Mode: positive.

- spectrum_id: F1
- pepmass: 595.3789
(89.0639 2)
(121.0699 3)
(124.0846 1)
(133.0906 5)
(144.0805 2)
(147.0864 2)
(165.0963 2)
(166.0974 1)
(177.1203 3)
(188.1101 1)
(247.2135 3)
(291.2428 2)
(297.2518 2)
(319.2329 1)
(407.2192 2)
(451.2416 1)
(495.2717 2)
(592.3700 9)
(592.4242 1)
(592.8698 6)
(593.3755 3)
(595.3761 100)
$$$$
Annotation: Best ion formula, uncertain: C31H56NaO9+. This scan alone may not settle the call. tR 7.0 min.

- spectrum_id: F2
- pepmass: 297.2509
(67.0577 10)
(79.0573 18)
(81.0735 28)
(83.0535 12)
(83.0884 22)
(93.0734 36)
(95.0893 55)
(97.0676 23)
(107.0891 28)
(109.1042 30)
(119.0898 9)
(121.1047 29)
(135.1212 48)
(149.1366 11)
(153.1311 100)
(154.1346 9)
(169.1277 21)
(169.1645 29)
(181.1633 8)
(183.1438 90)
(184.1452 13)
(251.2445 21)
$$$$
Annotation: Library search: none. No formula scored well. Mass differences fit CH2O2 to 251.2445. tR 7.1 min.

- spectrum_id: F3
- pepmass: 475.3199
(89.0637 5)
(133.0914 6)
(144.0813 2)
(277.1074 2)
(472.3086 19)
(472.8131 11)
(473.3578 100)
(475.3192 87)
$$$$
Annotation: Best ion formula, uncertain: C27H43N2O5+. The call may need more than this one scan. Some main peaks are unassigned, so the spectrum may be mixed. tR 7.2 min.

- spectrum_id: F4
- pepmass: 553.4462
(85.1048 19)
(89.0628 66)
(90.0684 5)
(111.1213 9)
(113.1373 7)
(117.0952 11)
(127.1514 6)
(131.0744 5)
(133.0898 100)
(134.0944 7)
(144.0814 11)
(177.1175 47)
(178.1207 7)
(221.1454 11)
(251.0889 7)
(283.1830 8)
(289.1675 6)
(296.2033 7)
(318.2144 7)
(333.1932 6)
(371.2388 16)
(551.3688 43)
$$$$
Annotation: Best ion formula, uncertain: C28H61N2O8+. Another ion of the same compound would help confirm this. Some main peaks are unassigned, so the spectrum may be mixed. tR 7.3 min.

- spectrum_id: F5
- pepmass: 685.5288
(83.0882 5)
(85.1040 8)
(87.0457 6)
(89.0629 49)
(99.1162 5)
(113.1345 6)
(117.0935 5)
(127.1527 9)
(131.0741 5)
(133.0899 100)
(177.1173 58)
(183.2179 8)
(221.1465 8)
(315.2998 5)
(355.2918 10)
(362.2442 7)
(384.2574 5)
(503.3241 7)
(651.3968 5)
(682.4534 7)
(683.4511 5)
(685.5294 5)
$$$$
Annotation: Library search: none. No formula scored well. By mass alone: 113.1345 C8H17+, 87.0457 C4H7O2+. tR 7.3 min.

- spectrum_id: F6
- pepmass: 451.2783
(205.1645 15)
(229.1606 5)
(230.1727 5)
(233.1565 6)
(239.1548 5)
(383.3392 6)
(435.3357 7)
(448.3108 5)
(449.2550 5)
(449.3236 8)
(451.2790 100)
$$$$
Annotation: Best ion formula, uncertain: C27H40NaO4+. Another ion of the same compound would help confirm this. tR 7.8 min.

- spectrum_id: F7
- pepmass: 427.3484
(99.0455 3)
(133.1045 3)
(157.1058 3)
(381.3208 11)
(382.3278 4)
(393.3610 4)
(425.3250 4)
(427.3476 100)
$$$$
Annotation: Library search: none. No formula scored well. Mass differences fit H2S to 393.3610, CH3NO to 382.3278. tR 7.9 min.

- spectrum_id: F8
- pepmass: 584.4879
(133.0885 100)
(177.1163 45)
(337.1097 33)
(338.1182 36)
(483.3775 49)
(567.4610 31) <C34H63O6+ (NH3 lost)>
(581.4161 35)
$$$$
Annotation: Best ion formula, uncertain: C34H66NO6+. Confidence 0.53. tR 8.1 min.

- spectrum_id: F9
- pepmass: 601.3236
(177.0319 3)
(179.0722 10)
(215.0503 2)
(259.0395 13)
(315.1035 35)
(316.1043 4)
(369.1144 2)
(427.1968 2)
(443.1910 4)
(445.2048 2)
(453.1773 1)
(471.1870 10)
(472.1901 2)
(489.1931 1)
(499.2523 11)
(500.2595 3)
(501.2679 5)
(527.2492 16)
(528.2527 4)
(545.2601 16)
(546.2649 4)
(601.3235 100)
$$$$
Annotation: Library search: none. Tentative formulas, best first: C30H49O12+ (score 0.25, explains 98%). Mass differences fit C4H8 to 545.2601. tR 8.2 min.

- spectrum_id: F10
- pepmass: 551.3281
(337.1191 7) <C19H17N2O4+>
(449.2628 5)
(451.2739 5)
(477.2525 9) <C29H34FN2O3+ (C4H10O lost)>
(478.2598 5)
(495.2664 8) <C29H36FN2O4+ (C4H8 lost)>
(549.3186 9)
(549.3810 11)
(551.3291 100) <C33H44FN2O4+ precursor>
$$$$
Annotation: Likely formula C33H43FN2O4 ([M+H]+, ion C33H44FN2O4+). This scan alone may not settle the call. Confidence 0.71. tR 8.4 min.
Chance of each structure for C33H43FN2O4 [M+H]+: Cc1nc2c(cc(C3CCC(C)(C)CC3)n2C)c(-c2cc(F)c3c(c2C)CCCO3)c1C(OC(C)(C)C)C(=O)O: 0.27 | other: 0.73

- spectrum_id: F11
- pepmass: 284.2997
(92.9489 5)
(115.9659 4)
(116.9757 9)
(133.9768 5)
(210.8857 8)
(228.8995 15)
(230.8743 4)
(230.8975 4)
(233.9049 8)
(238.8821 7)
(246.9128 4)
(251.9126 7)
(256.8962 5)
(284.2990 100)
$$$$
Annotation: Reads as inorganic or metal-containing ion. Confidence 0.80. tR 8.4 min.

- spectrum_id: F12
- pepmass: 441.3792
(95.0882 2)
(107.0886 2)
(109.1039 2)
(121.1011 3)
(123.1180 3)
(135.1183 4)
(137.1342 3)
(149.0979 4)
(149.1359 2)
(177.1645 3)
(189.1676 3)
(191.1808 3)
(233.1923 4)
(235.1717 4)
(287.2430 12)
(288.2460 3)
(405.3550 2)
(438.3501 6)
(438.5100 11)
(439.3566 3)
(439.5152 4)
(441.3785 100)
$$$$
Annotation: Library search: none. No formula scored well. Mass differences fit 2 H2O to 405.3550. By mass alone: 137.1342 C10H17+, 135.1183 C10H15+, 123.1180 C9H15+. tR 8.9 min.

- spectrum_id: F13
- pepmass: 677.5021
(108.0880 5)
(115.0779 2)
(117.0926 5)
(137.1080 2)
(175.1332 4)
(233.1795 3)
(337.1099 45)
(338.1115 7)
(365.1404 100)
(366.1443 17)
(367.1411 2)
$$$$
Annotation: Best ion formula, uncertain: C37H70N2NaO7+. This scan alone may not settle the call. tR 9.0 min.

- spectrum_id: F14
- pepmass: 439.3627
(109.1043 5)
(121.1066 5)
(123.1188 3) <C9H15+>
(133.1038 3)
(135.1196 4)
(137.1336 3) <C10H17+>
(145.1040 3)
(147.1206 3)
(149.0951 7) <C10H13O+>
(159.1195 3)
(177.1297 5) <C12H17O+>
(187.1504 3) <C14H19+>
(191.1447 4) <C13H19O+>
(193.1638 4)
(219.1759 3) <C15H23O+>
(233.1568 6) <C15H21O2+>
(233.1927 5) <C16H25O+>
(287.2399 9) <C20H31O+>
(301.2230 4)
(421.3518 3) <C30H45O+ (H2O lost)>
(437.3623 4)
(439.3634 100)
$$$$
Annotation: Likely formula C30H46O2 ([M+H]+, ion C30H47O2+). This scan alone may not settle the call. Confidence 0.86. tR 9.1 min.

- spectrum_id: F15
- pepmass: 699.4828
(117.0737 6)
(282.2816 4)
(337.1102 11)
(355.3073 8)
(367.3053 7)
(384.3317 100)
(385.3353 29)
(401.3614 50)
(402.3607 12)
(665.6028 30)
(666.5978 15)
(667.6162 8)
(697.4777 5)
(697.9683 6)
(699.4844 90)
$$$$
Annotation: Best ion formula, uncertain: C38H69NO8P+. What was isolated is the M+1 isotope of that ion. tR 9.1 min.

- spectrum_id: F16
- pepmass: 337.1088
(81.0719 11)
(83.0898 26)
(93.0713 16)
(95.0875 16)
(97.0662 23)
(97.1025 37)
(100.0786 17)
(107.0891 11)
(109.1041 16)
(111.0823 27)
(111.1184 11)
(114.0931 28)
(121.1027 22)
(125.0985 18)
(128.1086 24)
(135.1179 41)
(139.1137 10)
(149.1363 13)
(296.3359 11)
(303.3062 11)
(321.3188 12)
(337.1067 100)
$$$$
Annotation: Best ion formula, uncertain: C18H18NaO5+. This scan alone may not settle the call. tR 9.2 min.

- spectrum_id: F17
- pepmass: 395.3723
(81.0725 20)
(105.0713 20) <C8H9+>
(107.0874 18) <C8H11+>
(109.1034 26)
(117.0711 16) <C9H9+>
(119.0867 18) <C9H11+>
(121.1024 13) <C9H13+>
(131.0869 24) <C10H11+>
(133.1020 37) <C10H13+>
(135.1188 14) <C10H15+>
(145.1037 100)
(147.1185 52) <C11H15+>
(157.1048 21)
(159.1189 74) <C12H15+>
(160.1224 14)
(161.1358 22)
(173.1340 24) <C13H17+>
(185.1376 14)
(199.1516 21)
(213.1656 19) <C16H21+>
(255.2133 13) <C19H27+>
(395.3717 70) <C29H47+ precursor>
$$$$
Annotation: Best ion formula, uncertain: C29H47+. This scan alone may not settle the call. Confidence 0.78. tR 9.2 min.
Chance of each structure: Ikshusterol, CCC(CCC(C)C1CCC2C3C(O)C=C4CC(O)CCC4(C)C3CCC12C)C(C)C as [M+H-2H2O]+: 0.13 | Stigmast-4-ene-3,6-diol, CCC(CCC(C)C1CCC2C3CC(O)C4=CC(O)CCC4(C)C3CCC12C)C(C)C as [M+H-2H2O]+: 0.03 | CCC(CCC(C)C1CCC2C3C=CC4=CC=CCC4(C)C3CCC12C)C(C)C as [M+H]+: 0.03 | other: 0.81

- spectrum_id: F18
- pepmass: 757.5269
(117.0931 2) <C6H13O2+>
(175.1368 1)
(184.0767 1) <C12H10NO+>
(233.1764 1)
(273.1688 1)
(389.2577 3)
(445.2526 1)
(447.2982 2)
(505.3434 2)
(737.4882 1)
(755.4619 2)
(757.5259 100) <C42H75N2NaO6P+ precursor>
$$$$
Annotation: Best ion formula, uncertain: C42H75N2NaO6P+. Another ion of the same compound would help confirm this. Confidence 0.85. tR 9.4 min.

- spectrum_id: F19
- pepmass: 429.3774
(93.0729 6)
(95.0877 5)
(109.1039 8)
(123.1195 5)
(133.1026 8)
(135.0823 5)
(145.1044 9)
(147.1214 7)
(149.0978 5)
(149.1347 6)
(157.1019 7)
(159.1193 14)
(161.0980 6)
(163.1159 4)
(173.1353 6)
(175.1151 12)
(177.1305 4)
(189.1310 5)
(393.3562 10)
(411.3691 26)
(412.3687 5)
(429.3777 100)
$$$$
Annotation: Ion formula C29H49O2+; adduct and structure open. This scan alone may not settle the call. tR 9.4 min.

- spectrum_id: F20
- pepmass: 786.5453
(99.0821 1) <C6H11O+>
(115.0756 1) <C6H11O2+>
(117.0916 2) <C6H13O2+>
(157.1070 1)
(175.1339 1) <C9H19O3+>
(186.1263 1)
(244.1688 1)
(313.1976 1)
(331.2154 1)
(337.1023 1)
(371.2545 1)
(389.2572 1)
(447.2924 1)
(505.3341 2)
(563.3811 1)
(621.4293 1)
(622.4156 1)
(679.4670 1)
(680.4701 1)
(737.5143 1)
(784.5316 1)
(786.5450 100) <C44H78NNaO7P+ precursor>
$$$$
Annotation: Likely the lipid PC O-36:6 (C44H78NO7P, [M+Na]+). Another ion of the same compound would help confirm this. Confidence 0.73. tR 9.6 min.

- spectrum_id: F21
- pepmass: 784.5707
(117.0903 50) <C6H13O2+>
(157.1222 44) <C9H17O2+>
(175.1338 48) <C9H19O3+>
(186.1265 40) <C13H16N+>
(215.1476 49) <C12H23OS+>
(331.2101 45)
(389.2569 86)
(447.2676 43) <C23H44O4PS+>
(505.3379 69)
(506.3413 33)
(563.3818 70)
(621.4272 100)
(679.4780 47)
(725.8318 32)
(737.5132 71)
$$$$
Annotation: [M]+ of C44H83NO6PS; a weak lead is arachidonoyl monothiophosphatidylcholine, CCCCCC=CCC=CCC=CCC=CCCCC(=O)SC(COCCCCCCCCCCCCCCCC)COP(=O)(O)OCC[N+](C)(C)C or something close to it. This scan alone may not settle the call. Confidence 0.58. tR 9.6 min.
Chance of each structure for C44H83NO6PS [M]+: arachidonoyl monothiophosphatidylcholine, CCCCCC=CCC=CCC=CCC=CCCCC(=O)SC(COCCCCCCCCCCCCCCCC)COP(=O)(O)OCC[N+](C)(C)C: 0.33 | other: 0.67

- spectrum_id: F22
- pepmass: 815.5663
(99.0813 1) <C6H11O+>
(117.0939 1)
(157.1200 1)
(175.1189 1)
(186.1283 1)
(233.1769 1) <C12H25O4+>
(244.1730 1)
(331.2126 1)
(337.1063 1)
(389.2551 1)
(447.3000 1)
(505.3336 1)
(545.3746 1)
(563.3962 1)
(621.4230 2)
(622.4301 1)
(679.4691 2)
(815.5671 100) <C46H81NaO8P+ precursor>
$$$$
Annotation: Best ion formula, uncertain: C46H81NaO8P+. Another ion of the same compound would help confirm this. Confidence 0.60. tR 9.8 min.

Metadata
Organism: Homo sapiens
MS platform: maXis
Preparation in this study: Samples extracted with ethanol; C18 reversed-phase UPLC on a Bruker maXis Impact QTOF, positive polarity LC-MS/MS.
Clinical group: healthy late preterm infant
Method: C18 RP-UPLC maXis Impact positive mode
Material: skin swab
